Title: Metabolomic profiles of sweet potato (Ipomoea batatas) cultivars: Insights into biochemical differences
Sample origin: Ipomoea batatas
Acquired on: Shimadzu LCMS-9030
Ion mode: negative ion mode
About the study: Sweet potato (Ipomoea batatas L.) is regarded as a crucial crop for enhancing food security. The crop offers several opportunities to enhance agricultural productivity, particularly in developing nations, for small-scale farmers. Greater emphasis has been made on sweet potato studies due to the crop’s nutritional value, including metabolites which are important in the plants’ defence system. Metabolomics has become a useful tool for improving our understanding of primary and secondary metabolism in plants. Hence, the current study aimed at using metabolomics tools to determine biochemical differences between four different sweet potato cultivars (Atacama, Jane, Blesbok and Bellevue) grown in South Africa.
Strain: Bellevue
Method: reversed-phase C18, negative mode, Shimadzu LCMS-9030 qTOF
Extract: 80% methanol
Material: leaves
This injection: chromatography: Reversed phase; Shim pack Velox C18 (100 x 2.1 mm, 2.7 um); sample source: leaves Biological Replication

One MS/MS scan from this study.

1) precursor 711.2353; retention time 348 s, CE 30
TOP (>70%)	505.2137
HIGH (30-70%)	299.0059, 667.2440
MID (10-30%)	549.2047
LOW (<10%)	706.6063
Mass differences fit CO2 to 667.2440. Candidate ion formulas, none certain: C22H48O23P-, score 0.17.
